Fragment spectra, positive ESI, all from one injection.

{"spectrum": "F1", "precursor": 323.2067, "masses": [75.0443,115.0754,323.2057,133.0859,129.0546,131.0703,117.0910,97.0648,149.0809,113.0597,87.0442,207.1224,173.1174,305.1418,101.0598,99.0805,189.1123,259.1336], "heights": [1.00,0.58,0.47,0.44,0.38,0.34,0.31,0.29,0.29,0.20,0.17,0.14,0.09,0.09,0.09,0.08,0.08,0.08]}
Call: Ion formula probably C15H31O7+. Eluted at 4.6 min.
Annotated peaks: 75.0443 C3H7O2+; 87.0442 C4H7O2+; 97.0648 C6H9O+; 99.0805 C6H11O+; 101.0598 C5H9O2+; 113.0597 C6H9O2+; 115.0754 C6H11O2+; 117.0910 C6H13O2+; 129.0546 C6H9O3+; 131.0703 C6H11O3+; 133.0859 C6H13O3+; 149.0809 C6H13O4+; 173.1174 C9H17O3+; 189.1123 C9H17O4+; 207.1224 C9H19O5+; 323.2057 precursor

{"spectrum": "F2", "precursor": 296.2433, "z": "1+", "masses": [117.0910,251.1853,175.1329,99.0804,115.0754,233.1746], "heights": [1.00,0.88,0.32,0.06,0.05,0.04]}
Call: Tentatively CCOCC(C)OCC(C)OCC(C)OCC(C)O (C14H30O5, [M+NH4]+). Class: Organooxygen compounds. Eluted at 4.6 min.
Annotated peaks: 99.0804 C6H11O+; 115.0754 C6H11O2+; 117.0910 C6H13O2+; 233.1746 C12H25O4+; 251.1853 C12H27O5+
Ranked candidates for C14H30O5 [M+NH4]+: 62% CCOCC(C)OCC(C)OCC(C)OCC(C)O; 6% 2-[2-[2-(2-ethoxypropoxy)propoxy]propoxy]propan-1-ol, CCOC(C)COC(C)COC(C)COC(C)CO; 32% not listed

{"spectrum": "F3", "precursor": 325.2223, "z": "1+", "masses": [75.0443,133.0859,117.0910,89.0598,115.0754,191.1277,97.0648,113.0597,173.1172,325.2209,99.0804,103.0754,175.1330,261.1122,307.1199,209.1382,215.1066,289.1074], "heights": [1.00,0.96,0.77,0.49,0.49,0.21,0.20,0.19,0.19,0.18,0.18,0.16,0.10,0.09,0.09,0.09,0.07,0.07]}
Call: Ion formula probably C15H33O7+. Eluted at 4.4 min.
Annotated peaks: 75.0443 C3H7O2+; 89.0598 C4H9O2+; 97.0648 C6H9O+; 99.0804 C6H11O+; 103.0754 C5H11O2+; 113.0597 C6H9O2+; 115.0754 C6H11O2+; 117.0910 C6H13O2+; 133.0859 C6H13O3+; 173.1172 C9H17O3+; 175.1330 C9H19O3+; 191.1277 C9H19O4+; 209.1382 C9H21O5+; 325.2209 precursor
Ranked candidates for C15H32O7 [M+H]+: 12% OCCCOCCCOCCCOCCOCCOCCO (in silico); 88% not listed

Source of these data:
Source given for the study: environmental samples
Instrument: Q Exactive
Preparation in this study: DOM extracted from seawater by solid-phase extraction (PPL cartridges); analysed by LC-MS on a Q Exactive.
Sample: setting: coral reef; material: coral reef seawater dissolved organic matter; extract: solid-phase extraction (PPL); method: Q Exactive LC-MS
Title: DOM - Curacao Coral Reef
Accession: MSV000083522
